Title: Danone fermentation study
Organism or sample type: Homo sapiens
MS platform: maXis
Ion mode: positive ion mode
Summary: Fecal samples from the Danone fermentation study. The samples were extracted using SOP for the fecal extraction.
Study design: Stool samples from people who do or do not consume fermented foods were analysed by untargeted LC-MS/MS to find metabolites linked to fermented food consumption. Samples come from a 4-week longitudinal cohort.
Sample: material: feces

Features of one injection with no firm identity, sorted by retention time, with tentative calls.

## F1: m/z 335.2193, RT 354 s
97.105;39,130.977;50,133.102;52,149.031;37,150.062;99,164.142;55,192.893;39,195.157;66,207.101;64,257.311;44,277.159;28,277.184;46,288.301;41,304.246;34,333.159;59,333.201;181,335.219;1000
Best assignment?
Best ion formula, uncertain: C18H32NaO4+. A better scan would help confirm this.

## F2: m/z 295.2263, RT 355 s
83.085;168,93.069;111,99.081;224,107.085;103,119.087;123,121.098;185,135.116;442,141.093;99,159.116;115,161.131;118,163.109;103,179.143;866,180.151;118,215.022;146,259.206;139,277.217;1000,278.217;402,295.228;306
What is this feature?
Tentatively the lipid FA 18:3;O (C18H30O3, [M+H]+).
Assigned peaks: m/z 295.228 C18H31O3+ (precursor); m/z 277.217 C18H29O2+ (loss of H2O); m/z 259.206 C18H27O+ (loss of 2 H2O); m/z 179.143 C12H19O+; m/z 159.116 C12H15+; m/z 135.116 C10H15+; m/z 107.085 C8H11+; m/z 99.081 C6H11O+; m/z 93.069 C7H9+; m/z 83.085 C6H11+

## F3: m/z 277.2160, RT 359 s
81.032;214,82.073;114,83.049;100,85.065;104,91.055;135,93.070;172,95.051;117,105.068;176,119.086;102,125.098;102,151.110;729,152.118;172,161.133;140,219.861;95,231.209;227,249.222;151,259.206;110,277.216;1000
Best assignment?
The ion is C18H29O2+.

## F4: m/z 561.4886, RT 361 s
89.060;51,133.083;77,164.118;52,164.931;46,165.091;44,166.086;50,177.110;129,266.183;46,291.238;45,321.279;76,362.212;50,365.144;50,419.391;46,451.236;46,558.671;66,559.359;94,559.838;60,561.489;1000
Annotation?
Best ion formula, uncertain: C36H65O4+. A better scan would help confirm this.

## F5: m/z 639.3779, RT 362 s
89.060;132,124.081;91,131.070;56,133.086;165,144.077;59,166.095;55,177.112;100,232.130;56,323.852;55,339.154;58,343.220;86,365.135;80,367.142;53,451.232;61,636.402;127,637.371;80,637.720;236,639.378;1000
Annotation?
By mass alone: 133.086 C6H13O3+, 131.070 C6H11O3+, 89.060 C4H9O2+. Formula: undetermined. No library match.

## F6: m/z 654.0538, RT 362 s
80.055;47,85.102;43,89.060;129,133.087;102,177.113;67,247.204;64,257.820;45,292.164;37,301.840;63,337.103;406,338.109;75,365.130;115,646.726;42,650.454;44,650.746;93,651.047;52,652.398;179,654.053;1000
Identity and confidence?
By mass alone: 133.087 C6H13O3+, 89.060 C4H9O2+. Formula: undetermined. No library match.

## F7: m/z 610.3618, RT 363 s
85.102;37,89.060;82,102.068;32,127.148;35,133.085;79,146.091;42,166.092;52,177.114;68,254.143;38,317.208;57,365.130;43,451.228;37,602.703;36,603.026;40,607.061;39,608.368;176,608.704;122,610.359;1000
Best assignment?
By mass alone: 127.148 C9H19+, 89.060 C4H9O2+. Formula: undetermined. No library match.

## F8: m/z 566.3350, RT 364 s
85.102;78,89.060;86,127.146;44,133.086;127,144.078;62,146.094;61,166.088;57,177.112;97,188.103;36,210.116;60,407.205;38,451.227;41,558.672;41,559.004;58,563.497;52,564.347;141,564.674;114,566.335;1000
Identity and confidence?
By mass alone: 133.086 C6H13O3+, 89.060 C4H9O2+, 85.102 C6H13+. Formula: undetermined. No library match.

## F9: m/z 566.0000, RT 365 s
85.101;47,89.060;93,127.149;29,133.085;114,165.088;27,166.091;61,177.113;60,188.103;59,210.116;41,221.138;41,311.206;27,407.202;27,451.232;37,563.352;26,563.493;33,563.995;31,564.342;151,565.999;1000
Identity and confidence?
By mass alone: 127.149 C9H19+, 89.060 C4H9O2+, 85.101 C6H13+. Formula: undetermined. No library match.

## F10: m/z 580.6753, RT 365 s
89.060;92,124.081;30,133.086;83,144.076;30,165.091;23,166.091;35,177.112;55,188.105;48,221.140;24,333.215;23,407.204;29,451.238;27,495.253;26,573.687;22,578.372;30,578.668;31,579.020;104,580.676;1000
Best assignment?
By mass alone: 144.076 C5H10N3O2+, 89.060 C4H9O2+. Formula: undetermined. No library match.

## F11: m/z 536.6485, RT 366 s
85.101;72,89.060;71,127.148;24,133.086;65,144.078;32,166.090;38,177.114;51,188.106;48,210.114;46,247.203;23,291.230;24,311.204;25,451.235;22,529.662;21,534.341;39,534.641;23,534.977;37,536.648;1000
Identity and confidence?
By mass alone: 133.086 C6H13O3+, 127.148 C9H19+, 89.060 C4H9O2+, 85.101 C6H13+. Formula: undetermined. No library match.

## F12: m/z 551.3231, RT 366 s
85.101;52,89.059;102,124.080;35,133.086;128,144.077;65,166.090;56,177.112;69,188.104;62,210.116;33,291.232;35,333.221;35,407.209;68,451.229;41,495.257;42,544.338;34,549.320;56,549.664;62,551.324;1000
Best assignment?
By mass alone: 89.059 C4H9O2+, 85.101 C6H13+. Formula: undetermined. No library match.

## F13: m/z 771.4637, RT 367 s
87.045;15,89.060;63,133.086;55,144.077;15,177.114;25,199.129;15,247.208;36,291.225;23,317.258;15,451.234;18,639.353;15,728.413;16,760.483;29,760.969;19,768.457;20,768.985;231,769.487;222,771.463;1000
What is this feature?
By mass alone: 133.086 C6H13O3+, 89.060 C4H9O2+. Formula: undetermined. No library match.

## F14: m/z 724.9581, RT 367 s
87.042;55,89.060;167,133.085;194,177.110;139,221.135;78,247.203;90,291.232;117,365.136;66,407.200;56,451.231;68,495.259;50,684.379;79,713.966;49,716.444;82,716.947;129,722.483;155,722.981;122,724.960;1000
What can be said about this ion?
By mass alone: 89.060 C4H9O2+. Formula: undetermined. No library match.

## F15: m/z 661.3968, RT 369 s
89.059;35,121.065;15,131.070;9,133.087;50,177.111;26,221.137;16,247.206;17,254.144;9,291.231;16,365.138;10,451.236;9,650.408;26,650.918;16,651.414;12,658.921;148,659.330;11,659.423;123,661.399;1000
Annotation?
Best ion formula, uncertain: C30H61O15+.

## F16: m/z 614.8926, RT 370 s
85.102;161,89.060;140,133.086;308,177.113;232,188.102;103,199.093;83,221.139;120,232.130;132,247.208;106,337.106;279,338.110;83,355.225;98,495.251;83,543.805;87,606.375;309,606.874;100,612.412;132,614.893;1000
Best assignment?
By mass alone: 89.060 C4H9O2+, 85.102 C6H13+. Formula: undetermined. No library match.

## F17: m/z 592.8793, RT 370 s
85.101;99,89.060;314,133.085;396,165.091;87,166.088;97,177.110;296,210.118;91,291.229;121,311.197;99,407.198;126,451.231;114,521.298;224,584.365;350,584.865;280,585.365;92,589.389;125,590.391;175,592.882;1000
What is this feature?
By mass alone: 89.060 C4H9O2+, 85.101 C6H13+. Formula: undetermined. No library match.

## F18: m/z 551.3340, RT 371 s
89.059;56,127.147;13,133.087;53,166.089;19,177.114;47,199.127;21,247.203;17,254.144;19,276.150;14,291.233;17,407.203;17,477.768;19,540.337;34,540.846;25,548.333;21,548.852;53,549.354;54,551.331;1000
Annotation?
By mass alone: 89.059 C4H9O2+. Formula: undetermined. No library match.

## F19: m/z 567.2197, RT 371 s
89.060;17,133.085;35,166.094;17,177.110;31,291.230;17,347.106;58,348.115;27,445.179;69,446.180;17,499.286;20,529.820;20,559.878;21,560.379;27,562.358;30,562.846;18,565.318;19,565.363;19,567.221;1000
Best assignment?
Best ion formula, uncertain: C29H36NaO10+. A better scan would help confirm this.

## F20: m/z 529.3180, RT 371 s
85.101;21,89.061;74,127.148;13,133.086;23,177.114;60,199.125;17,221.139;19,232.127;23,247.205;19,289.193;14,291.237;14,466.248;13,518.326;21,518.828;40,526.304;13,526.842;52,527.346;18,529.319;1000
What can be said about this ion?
Best ion formula, uncertain: C31H45O7+. A better scan would help confirm this.

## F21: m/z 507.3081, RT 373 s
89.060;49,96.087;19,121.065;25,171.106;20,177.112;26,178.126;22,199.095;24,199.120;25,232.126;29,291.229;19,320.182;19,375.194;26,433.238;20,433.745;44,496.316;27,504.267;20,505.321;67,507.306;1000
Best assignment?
By mass alone: 121.065 C8H9O+, 89.060 C4H9O2+. Formula: undetermined. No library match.

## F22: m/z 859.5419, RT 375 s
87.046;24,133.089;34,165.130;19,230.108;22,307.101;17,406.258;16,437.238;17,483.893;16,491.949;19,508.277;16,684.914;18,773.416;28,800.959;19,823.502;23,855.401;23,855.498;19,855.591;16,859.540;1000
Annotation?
Best ion formula, uncertain: C43H80NaO15+. A better scan would help confirm this.

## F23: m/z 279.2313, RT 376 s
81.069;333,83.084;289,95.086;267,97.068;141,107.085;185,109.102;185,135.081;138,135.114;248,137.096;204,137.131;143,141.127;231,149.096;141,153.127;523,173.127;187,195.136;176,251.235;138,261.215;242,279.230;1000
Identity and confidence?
The ion is C18H31O2+. A better scan would help confirm this.

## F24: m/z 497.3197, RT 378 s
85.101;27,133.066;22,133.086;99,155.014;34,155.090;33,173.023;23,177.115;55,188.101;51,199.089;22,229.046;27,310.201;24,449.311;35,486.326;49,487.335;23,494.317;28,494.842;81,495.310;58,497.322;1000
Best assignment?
By mass alone: 133.086 C6H13O3+, 85.101 C6H13+. Formula: undetermined. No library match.

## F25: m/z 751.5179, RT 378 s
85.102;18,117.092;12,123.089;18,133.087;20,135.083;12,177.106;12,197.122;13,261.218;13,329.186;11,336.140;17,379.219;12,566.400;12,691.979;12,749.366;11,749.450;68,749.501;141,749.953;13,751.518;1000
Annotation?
Best ion formula, uncertain: C37H76NaO13+. This ion alone may not settle the call.
